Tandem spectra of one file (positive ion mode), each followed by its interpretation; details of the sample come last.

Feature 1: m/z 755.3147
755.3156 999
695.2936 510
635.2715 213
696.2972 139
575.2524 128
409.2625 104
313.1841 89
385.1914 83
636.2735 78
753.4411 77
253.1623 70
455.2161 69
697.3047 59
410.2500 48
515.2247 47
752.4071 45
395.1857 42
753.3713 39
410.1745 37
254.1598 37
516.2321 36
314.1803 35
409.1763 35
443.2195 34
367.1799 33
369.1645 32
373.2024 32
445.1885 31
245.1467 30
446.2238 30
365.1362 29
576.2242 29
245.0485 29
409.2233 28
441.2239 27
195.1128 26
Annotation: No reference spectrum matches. Formula candidates: C36H51O17+ (85% of fragment height). Precursor loses C2H4O2 to 695.2936, C6H12O6 to 575.2524. It comes off at 332 s.

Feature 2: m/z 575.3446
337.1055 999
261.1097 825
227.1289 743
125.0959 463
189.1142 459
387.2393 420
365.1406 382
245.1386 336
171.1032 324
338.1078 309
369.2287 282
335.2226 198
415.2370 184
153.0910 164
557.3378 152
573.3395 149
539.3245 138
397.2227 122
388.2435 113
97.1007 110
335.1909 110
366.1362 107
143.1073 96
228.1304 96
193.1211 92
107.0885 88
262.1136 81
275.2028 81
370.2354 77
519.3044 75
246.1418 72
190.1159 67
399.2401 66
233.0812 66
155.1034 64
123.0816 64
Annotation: Best ion formula, uncertain: C29H51O11+. It comes off at 344 s.
Annotated peaks: 97.1007 = C7H13+; 123.0816 = C8H11O+; 125.0959 = C8H13O+; 143.1073 = C8H15O2+; 153.0910 = C9H13O2+; 171.1032 = C9H15O3+; 189.1142 = C9H17O4+; 193.1211 = C12H17O2+; 227.1289 = C12H19O4+; 233.0812 = C13H13O4+; 245.1386 = C12H21O5+; 261.1097 = C15H17O4+; 275.2028 = C18H27O2+; 335.2226 = C20H31O4+; 365.1406 = C15H25O10+; 369.2287 = C20H33O6+; 387.2393 = C20H35O7+ (loss of C9H16O4); 397.2227 = C21H33O7+ (loss of C8H18O4); 399.2401 = C21H35O7+ (loss of C8H16O4); 415.2370 = C21H35O8+ (loss of C8H16O3); 539.3245 = C29H47O9+ (loss of 2 H2O); 557.3378 = C29H49O10+ (loss of H2O)

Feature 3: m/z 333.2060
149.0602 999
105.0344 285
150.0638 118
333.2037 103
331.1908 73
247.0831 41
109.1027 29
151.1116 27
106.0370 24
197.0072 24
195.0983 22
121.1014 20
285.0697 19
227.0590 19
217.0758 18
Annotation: Best ion formula, uncertain: C18H30NaO4+. Another ion of the same compound would help confirm this. It comes off at 355 s.
Annotated peaks: 105.0344 = C7H5O+; 149.0602 = C9H9O2+ (loss of C9H21NaO2); 333.2037 = C18H30NaO4+ precursor

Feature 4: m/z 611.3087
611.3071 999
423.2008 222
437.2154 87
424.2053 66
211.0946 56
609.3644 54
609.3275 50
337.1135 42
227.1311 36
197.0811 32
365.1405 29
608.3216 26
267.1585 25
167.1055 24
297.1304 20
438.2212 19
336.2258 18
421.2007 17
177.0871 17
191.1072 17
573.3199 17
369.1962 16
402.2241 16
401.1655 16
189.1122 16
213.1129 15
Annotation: Best ion formula, uncertain: C29H48NaO12+. It comes off at 338 s.
Annotated peaks: 177.0871 = C9H14NaO2+; 189.1122 = C9H17O4+; 191.1072 = C12H15O2+; 213.1129 = C11H17O4+; 365.1405 = C13H26NaO10+; 401.1655 = C15H29O12+; 421.2007 = C17H34NaO10+ (loss of C12H14O2); 611.3071 = C29H48NaO12+ precursor

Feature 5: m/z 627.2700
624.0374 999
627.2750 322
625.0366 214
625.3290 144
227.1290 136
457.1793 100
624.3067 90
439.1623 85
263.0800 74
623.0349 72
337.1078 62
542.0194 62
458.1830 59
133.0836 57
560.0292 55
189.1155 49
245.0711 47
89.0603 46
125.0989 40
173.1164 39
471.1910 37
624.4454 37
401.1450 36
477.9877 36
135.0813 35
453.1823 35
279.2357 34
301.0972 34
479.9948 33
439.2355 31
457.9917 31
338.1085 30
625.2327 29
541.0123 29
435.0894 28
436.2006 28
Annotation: Best ion formula, uncertain: C36H39N2O8+. Another ion of the same compound would help confirm this. Some main peaks are unassigned, so the spectrum may be mixed. It comes off at 339 s.

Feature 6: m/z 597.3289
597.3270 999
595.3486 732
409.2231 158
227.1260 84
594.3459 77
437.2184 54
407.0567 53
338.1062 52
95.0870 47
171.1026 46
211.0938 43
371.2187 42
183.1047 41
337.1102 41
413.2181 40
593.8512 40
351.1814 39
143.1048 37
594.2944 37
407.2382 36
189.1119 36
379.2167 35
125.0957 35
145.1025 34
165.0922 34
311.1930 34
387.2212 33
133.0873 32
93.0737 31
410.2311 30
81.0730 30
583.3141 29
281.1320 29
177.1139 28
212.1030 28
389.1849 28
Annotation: Best ion formula, uncertain: C29H50NaO11+. It comes off at 345 s.

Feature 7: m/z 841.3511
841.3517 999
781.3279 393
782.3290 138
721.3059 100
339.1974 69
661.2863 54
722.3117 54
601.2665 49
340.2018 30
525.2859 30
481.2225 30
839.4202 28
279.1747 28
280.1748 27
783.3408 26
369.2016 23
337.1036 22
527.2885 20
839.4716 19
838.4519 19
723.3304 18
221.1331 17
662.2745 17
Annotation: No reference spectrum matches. No formula scored well. Precursor loses C2H4O2 to 781.3279, C6H12O6 to 661.2863. It comes off at 344 s.

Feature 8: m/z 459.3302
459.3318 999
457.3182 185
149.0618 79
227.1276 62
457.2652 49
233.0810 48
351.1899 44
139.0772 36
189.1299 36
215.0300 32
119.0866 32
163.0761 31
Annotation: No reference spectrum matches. Formula candidates: C25H47O7+ (76% of fragment height). It comes off at 342 s.

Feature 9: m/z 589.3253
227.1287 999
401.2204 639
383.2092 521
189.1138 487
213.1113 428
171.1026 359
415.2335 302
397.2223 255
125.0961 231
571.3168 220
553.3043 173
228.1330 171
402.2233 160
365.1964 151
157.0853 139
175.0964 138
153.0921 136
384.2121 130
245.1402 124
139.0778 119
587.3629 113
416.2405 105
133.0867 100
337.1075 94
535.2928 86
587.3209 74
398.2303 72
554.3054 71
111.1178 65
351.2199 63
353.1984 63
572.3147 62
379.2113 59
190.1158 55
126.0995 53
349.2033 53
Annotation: Best ion formula, uncertain: C29H49O12+. It comes off at 337 s.
Annotated peaks: 111.1178 = C8H15+; 125.0961 = C8H13O+; 133.0867 = C6H13O3+; 153.0921 = C9H13O2+; 157.0853 = C8H13O3+; 171.1026 = C9H15O3+; 175.0964 = C8H15O4+; 189.1138 = C9H17O4+; 213.1113 = C11H17O4+; 227.1287 = C12H19O4+; 245.1402 = C12H21O5+; 349.2033 = C20H29O5+; 351.2199 = C20H31O5+; 353.1984 = C19H29O6+; 365.1964 = C20H29O6+; 379.2113 = C21H31O6+; 383.2092 = C20H31O7+; 397.2223 = C21H33O7+ (loss of C8H16O5); 401.2204 = C20H33O8+ (loss of C9H16O4); 415.2335 = C21H35O8+ (loss of C8H14O4); 535.2928 = C29H43O9+ (loss of 3 H2O); 553.3043 = C29H45O10+ (loss of 2 H2O); 571.3168 = C29H47O11+ (loss of H2O)

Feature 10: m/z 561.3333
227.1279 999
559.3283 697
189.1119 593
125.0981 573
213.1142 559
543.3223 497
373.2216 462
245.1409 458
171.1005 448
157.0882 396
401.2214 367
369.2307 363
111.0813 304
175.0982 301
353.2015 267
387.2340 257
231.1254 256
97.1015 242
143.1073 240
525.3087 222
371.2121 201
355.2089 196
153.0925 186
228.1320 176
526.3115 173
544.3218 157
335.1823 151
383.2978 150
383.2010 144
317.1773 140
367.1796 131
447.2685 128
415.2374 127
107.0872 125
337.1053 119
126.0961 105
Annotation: Best ion formula, uncertain: C28H49O11+. It comes off at 331 s.
Annotated peaks: 97.1015 = C7H13+; 107.0872 = C8H11+; 111.0813 = C7H11O+; 125.0981 = C8H13O+; 143.1073 = C8H15O2+; 153.0925 = C9H13O2+; 171.1005 = C9H15O3+; 175.0982 = C8H15O4+; 189.1119 = C9H17O4+; 213.1142 = C11H17O4+; 227.1279 = C12H19O4+; 231.1254 = C11H19O5+; 245.1409 = C12H21O5+; 355.2089 = C19H31O6+; 369.2307 = C20H33O6+ (loss of C8H16O5); 373.2216 = C19H33O7+ (loss of C9H16O4); 383.2978 = C26H39O2+ (loss of C2H10O9); 387.2340 = C20H35O7+ (loss of C8H14O4); 401.2214 = C20H33O8+ (loss of C8H16O3); 415.2374 = C21H35O8+ (loss of C7H14O3); 525.3087 = C28H45O9+ (loss of 2 H2O); 543.3223 = C28H47O10+ (loss of H2O)

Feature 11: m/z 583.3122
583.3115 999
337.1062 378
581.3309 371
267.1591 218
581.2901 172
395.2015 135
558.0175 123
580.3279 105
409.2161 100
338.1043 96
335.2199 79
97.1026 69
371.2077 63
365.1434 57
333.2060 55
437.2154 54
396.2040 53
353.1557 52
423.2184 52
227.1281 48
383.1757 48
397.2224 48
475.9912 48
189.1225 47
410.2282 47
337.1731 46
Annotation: Best ion formula, uncertain: C28H48NaO11+. A better scan would help confirm this. It comes off at 332 s.

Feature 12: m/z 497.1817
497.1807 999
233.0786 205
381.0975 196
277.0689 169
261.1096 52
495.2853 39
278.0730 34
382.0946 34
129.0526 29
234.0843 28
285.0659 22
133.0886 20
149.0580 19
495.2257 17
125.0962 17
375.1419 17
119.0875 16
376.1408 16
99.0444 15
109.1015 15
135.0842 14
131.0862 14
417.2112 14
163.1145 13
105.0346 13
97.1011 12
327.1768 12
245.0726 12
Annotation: Ion C25H30NaO9+, likely [M+Na]+ of C25H30O9; structure open. Likely class: Benzene and substituted derivatives. It comes off at 341 s.
Annotated peaks: 97.1011 = C7H13+; 99.0444 = C5H7O2+; 105.0346 = C7H5O+; 109.1015 = C8H13+; 119.0875 = C9H11+; 125.0962 = C8H13O+; 129.0526 = C4H10NaO3+; 131.0862 = C10H11+; 149.0580 = C7H10NaO2+; 381.0975 = C19H18NaO7+ (loss of C6H12O2); 497.1807 = C25H30NaO9+ precursor

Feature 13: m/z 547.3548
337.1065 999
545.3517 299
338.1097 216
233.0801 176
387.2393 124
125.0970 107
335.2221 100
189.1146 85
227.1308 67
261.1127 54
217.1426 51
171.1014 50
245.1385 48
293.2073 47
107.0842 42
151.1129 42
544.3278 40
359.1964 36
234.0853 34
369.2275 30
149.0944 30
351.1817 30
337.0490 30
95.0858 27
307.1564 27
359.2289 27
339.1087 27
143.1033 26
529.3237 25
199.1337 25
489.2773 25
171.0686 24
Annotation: Best ion formula, uncertain: C28H51O10+. A better scan would help confirm this. Some main peaks are unassigned, so the spectrum may be mixed. It comes off at 337 s.

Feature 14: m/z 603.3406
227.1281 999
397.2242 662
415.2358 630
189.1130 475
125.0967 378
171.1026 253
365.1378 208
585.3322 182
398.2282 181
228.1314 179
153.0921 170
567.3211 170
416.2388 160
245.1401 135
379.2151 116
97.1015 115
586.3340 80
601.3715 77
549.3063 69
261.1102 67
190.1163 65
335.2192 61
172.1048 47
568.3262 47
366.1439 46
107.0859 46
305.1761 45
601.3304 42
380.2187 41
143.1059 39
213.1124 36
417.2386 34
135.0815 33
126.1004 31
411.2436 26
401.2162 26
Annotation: Best ion formula, uncertain: C30H51O12+. It comes off at 349 s.
Annotated peaks: 97.1015 = C7H13+; 107.0859 = C8H11+; 125.0967 = C8H13O+; 153.0921 = C9H13O2+; 171.1026 = C9H15O3+; 189.1130 = C9H17O4+; 227.1281 = C12H19O4+; 245.1401 = C12H21O5+; 261.1102 = C15H17O4+; 305.1761 = C18H25O4+; 335.2192 = C20H31O4+; 379.2151 = C21H31O6+; 397.2242 = C21H33O7+; 415.2358 = C21H35O8+ (loss of C9H16O4); 549.3063 = C30H45O9+ (loss of 3 H2O); 567.3211 = C30H47O10+ (loss of 2 H2O); 585.3322 = C30H49O11+ (loss of H2O)

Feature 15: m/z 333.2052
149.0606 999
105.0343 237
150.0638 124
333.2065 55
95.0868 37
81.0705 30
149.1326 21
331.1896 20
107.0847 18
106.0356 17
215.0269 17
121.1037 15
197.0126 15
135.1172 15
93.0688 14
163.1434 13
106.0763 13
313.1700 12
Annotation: Ion C20H29O4+, likely [M+H]+ of C20H28O4; structure open. A better scan would help confirm this. It comes off at 327 s.
Annotated peaks: 105.0343 = C7H5O+; 149.0606 = C9H9O2+ (loss of C11H20O2); 333.2065 = C20H29O4+ precursor

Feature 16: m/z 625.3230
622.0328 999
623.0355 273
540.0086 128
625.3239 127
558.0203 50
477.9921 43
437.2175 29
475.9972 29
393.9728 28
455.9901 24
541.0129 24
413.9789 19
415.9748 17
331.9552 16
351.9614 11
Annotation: Best ion formula, uncertain: C30H50NaO12+. A better scan would help confirm this. Some main peaks are unassigned, so the spectrum may be mixed. It comes off at 348 s.

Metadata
Organism: Homo sapiens
Instrument: maXis
Preparation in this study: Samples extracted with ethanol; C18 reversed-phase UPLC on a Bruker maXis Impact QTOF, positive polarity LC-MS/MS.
Run details: clinical group: healthy late preterm infant; method: C18 RP-UPLC maXis Impact positive mode; material: skin swab
MassIVE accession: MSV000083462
